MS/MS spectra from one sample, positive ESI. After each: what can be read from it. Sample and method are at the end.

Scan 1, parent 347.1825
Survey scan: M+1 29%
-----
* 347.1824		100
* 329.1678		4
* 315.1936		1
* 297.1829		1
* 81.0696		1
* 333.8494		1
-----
Tentative composition C18H28NaO5+. This scan alone may not settle the call. It comes off at 631 s. Energy setting: 32.

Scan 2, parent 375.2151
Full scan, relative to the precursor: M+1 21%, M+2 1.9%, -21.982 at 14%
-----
* 358.2115		100 C20H31NaO4+•
* 94.0465		43
* 94.0611		28
* 371.7822		19
-----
Composition C20H32NaO5+; not identified further. This scan alone may not settle the call. Estimated probability 0.90. It comes off at 632 s. Energy setting: 32.
Possible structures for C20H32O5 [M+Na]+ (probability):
- 29% Prostaglandin E2, CCCCCC(O)C=CC1C(O)CC(=O)C1CC=CCCCC(=O)O
- 7% PGI2, CCCCCC(O)C=CC1C(O)CC2OC(=CCCCC(=O)O)CC21
- 3% PGD2 (LMFA03010004), CCCCCC(O)C=CC1C(=O)CC(O)C1CC=CCCCC(=O)O
- 61% something else

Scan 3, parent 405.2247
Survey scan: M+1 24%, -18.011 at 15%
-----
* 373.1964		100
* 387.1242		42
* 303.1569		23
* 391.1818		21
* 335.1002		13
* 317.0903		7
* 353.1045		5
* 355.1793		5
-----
Composition C21H34NaO6+; not identified further. This scan alone may not settle the call. It comes off at 632 s. Energy setting: 32.

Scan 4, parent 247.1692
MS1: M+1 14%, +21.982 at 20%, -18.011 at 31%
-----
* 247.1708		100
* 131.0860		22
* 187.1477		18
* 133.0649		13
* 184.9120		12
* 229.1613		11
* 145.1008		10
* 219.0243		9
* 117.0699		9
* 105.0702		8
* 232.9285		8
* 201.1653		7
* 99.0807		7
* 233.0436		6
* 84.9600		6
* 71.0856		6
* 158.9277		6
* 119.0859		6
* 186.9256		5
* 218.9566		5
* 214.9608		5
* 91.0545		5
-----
Tentative composition C16H23O2+. It comes off at 631 s. Energy setting: 32.

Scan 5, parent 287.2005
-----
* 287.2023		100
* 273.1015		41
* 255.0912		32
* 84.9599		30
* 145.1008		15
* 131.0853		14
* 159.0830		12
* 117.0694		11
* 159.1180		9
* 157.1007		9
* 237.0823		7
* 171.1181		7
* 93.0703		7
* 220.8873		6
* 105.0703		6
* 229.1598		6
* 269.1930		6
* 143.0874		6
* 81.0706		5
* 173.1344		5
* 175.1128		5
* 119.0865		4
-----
Composition C19H27O2+; not identified further. This scan alone may not settle the call. The spectrum may be mixed. It comes off at 629 s. Energy setting: 32.

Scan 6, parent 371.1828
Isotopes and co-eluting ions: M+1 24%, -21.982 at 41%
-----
* 371.1828		100 C20H28NaO5+ precursor
* 353.1729		7 C20H26NaO4+ (H2O lost)
* 301.1419		1 C16H22NaO4+ (C4H6O lost)
* 357.1598		1
* 283.1318		1
* 339.1512		1
* 202.8739		1
-----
Likely formula C20H28O5 ([M+Na]+, ion C20H28NaO5+). Estimated probability 0.76. It comes off at 632 s. Energy setting: 32.
Possible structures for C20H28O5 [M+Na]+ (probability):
- 25% Isocohumulone, CC(C)=CCC(=O)C1(O)C(O)=C(C(=O)C(C)C)C(=O)C1CC=C(C)C
- 13% C=C(C)C1CC2(O)C(CC3C(=O)C(C(=O)C(C)C)=C(O)C32O)C1(C)C
- 62% something else

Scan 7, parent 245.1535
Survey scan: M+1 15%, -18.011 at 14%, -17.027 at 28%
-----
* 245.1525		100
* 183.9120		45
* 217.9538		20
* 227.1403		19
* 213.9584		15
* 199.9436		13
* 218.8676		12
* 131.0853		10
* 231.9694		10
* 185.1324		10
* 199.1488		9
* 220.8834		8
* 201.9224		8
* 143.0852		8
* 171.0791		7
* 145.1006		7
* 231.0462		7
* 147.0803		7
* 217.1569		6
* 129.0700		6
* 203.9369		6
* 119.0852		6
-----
Composition C16H21O2+; not identified further. This scan alone may not settle the call. It comes off at 631 s. Energy setting: 32.

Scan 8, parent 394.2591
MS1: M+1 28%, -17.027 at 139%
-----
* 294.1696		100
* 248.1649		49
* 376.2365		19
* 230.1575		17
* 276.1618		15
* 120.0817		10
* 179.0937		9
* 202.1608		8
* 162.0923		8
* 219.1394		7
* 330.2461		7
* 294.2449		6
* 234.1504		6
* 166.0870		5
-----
Candidate ion formulas, none certain: C22H36NO5+ (38% of fragment height). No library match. It comes off at 629 s. Energy setting: 32.

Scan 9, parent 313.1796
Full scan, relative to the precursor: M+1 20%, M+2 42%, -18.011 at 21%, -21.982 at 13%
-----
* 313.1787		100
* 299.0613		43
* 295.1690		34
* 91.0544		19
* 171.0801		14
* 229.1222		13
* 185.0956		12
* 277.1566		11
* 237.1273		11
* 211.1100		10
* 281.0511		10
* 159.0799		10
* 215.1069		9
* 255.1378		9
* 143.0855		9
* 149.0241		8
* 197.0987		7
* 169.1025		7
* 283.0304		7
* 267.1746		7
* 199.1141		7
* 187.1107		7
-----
Neutral losses: H2O to 295.1690, CH2O2 to 267.1746. Fragments with one fitting formula: 143.0855 C11H11+, 91.0544 C7H7+. Commonly read as 91.0544 (benzyl or tropylium), though other structures fit. Formula: undetermined. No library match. It comes off at 632 s. Energy setting: 32.

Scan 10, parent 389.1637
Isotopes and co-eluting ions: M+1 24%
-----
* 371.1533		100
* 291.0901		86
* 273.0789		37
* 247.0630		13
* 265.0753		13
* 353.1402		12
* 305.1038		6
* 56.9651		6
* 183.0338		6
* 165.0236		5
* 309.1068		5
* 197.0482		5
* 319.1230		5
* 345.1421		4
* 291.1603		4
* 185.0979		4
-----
Reads as metal adduct ion. Estimated probability 0.53. It comes off at 629 s. Energy setting: 32.

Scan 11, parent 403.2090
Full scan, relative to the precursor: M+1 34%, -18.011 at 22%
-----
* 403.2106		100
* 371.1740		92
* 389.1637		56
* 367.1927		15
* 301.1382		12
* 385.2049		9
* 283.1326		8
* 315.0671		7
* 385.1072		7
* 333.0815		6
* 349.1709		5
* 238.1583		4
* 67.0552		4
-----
Tentative composition C21H32NaO6+. Much of the strong signal is not assigned to this ion. It comes off at 631 s. Energy setting: 32.

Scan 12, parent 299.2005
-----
* 299.2007		100 C20H27O2+ precursor
* 281.1889		17
* 245.1536		12 C16H21O2+ (C4H6 lost)
* 201.1261		11
* 263.1682		11
* 183.1174		10 C14H15+
* 171.1160		9 C13H15+
* 157.1013		9 C12H13+
* 187.1120		8 C13H15O+
* 143.0854		7 C11H11+
* 159.1169		7 C12H15+
* 131.0852		7 C10H11+
* 285.0282		6
* 283.0366		6
* 95.0856		6 C7H11+
* 145.1015		6 C11H13+
* 215.1420		6
* 281.0511		6
* 185.1329		5 C14H17+
* 91.0546		5 C7H7+
* 169.1017		5 C13H13+
* 105.0693		5 C8H9+
-----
Composition C20H27O2+; not identified further. Estimated probability 1.00. The spectrum may be mixed. It comes off at 631 s. Energy setting: 32.

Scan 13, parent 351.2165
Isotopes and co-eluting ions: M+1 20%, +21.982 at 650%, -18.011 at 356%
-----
* 315.1958		100 C20H27O3+ (2 H2O lost)
* 333.2076		68
* 297.1849		52 C20H25O2+ (3 H2O lost)
* 81.0700		23 C6H9+
* 217.1234		23 C14H17O2+
* 99.0806		17 C6H11O+
* 279.1732		16
* 131.0858		15 C10H11+
* 287.2006		15 C19H27O2+ (CH2O2 + H2O lost)
* 93.0702		15 C7H9+
* 157.1008		14 C12H13+
* 231.1405		14
* 145.1012		13 C11H13+
* 263.2010		13 C17H27O2+ (C3H4O3 lost)
* 257.1528		12
* 213.1277		12
* 185.0963		12 C13H13O+
* 199.1129		12
* 95.0857		11 C7H11+
* 169.1017		10 C13H13+
* 111.0807		10 C7H11O+
* 119.0853		10 C9H11+
-----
Likely formula C20H30O5 ([M+H]+, ion C20H31O5+). Estimated probability 0.74. It comes off at 632 s. Energy setting: 32.

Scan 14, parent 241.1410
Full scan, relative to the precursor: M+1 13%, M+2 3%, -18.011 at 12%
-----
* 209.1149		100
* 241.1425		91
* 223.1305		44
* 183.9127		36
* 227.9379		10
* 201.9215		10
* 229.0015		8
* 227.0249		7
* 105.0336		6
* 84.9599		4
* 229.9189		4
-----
Neutral losses: H2O to 223.1305, CH4O to 209.1149. Formula: undetermined. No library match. It comes off at 629 s. Energy setting: 32.

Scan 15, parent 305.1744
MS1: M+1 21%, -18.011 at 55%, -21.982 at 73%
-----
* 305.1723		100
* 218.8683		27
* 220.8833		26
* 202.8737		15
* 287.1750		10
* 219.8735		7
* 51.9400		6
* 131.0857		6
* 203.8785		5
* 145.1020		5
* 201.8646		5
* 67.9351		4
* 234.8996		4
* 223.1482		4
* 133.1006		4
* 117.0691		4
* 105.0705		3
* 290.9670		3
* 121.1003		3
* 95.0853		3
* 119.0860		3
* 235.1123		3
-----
Fragments with one fitting formula: 131.0857 C10H11+, 119.0860 C9H11+, 105.0705 C8H9+, 95.0853 C7H11+. Formula: undetermined. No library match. It comes off at 633 s. Energy setting: 32.

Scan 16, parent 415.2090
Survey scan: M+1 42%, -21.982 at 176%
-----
* 415.2077		100 C22H32NaO6+ precursor
* 397.1988		11 C22H30NaO5+ (H2O lost)
* 123.0416		3 C5H8NaO2+
* 123.9766		2
* 288.9979		2
* 122.0197		1
* 75.9370		1
-----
Tentative composition C22H32NaO6+. Estimated probability 0.87. It comes off at 631 s. Energy setting: 32.

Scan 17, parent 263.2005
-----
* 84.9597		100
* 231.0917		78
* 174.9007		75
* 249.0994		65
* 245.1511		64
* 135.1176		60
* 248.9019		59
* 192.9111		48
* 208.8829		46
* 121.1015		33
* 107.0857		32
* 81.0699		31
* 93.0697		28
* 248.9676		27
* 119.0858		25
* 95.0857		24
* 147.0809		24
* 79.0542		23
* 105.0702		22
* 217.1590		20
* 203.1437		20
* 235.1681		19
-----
Fragments with one fitting formula: 121.1015 C9H13+, 119.0858 C9H11+, 107.0857 C8H11+, 105.0702 C8H9+, 95.0857 C7H11+, 93.0697 C7H9+, 81.0699 C6H9+, 79.0542 C6H7+. Formula: undetermined. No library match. The spectrum may be mixed. It comes off at 631 s. Energy setting: 32.

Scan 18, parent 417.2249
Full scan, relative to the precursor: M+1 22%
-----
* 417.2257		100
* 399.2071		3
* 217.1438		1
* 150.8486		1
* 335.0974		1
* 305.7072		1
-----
Tentative composition C22H34NaO6+. This scan alone may not settle the call. It comes off at 630 s. Energy setting: 32.

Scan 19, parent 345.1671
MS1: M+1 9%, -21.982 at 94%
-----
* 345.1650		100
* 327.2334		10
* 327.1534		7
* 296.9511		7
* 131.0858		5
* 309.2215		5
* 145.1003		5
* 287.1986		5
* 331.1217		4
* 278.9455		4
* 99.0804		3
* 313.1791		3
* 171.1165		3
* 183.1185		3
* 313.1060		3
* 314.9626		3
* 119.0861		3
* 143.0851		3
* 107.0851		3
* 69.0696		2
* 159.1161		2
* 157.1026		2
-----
Fragments with one fitting formula: 171.1165 C13H15+, 143.0851 C11H11+, 131.0858 C10H11+, 119.0861 C9H11+, 107.0851 C8H11+, 99.0804 C6H11O+, 69.0696 C5H9+. Formula: undetermined. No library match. It comes off at 632 s. Energy setting: 32.

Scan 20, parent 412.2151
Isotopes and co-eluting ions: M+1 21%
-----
* 273.1848		100 C18H25O2+
* 148.0427		35 C5H10NO2S+
* 213.1633		30 C16H21+
* 129.0699		21 C10H9+
* 143.0855		17 C11H11+
* 131.0864		17 C10H11+
* 157.1012		15 C12H13+
* 100.1115		12 C6H14N+
* 117.0697		12 C9H9+
* 394.2066		11
* 247.1718		10
* 171.1149		9
* 227.1806		8
* 255.1759		8
* 131.0166		7 C5H7O2S+
* 145.1023		7
* 217.1231		6 C14H17O2+
* 187.1494		6
* 173.1342		5
* 395.1884		5 C21H31O5S+ (NH3 lost)
* 203.1062		5 C13H15O2+
* 132.0119		5 C4H6NO2S+
-----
Likely formula C21H33NO5S ([M+H]+, ion C21H34NO5S+). Estimated probability 0.82. It comes off at 633 s. Energy setting: 32.

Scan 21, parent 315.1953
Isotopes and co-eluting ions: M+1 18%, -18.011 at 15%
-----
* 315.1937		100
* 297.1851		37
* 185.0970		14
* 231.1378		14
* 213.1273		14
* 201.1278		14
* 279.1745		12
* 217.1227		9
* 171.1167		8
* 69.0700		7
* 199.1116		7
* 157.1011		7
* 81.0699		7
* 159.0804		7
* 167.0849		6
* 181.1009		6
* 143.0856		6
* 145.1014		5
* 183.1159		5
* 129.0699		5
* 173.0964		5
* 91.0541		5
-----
Neutral losses: H2O to 297.1851, 2 H2O to 279.1745. Fragments with one fitting formula: 171.1167 C13H15+, 157.1011 C12H13+, 145.1014 C11H13+, 143.0856 C11H11+, 129.0699 C10H9+, 91.0541 C7H7+, 81.0699 C6H9+, 69.0700 C5H9+. Formula: undetermined. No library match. It comes off at 633 s. Energy setting: 32.

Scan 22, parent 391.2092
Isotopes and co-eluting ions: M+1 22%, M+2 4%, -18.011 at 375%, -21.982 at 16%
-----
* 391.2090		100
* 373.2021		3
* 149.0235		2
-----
Tentative composition C20H32NaO6+. This scan alone may not settle the call. It comes off at 629 s. Energy setting: 32.

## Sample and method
Mass spectrometer: Thermo Q Exactive HF-X Orbitrap
Preparation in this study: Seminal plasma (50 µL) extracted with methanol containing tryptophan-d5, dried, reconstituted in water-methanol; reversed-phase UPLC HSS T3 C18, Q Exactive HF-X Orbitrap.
Run type: pooled QC
Sample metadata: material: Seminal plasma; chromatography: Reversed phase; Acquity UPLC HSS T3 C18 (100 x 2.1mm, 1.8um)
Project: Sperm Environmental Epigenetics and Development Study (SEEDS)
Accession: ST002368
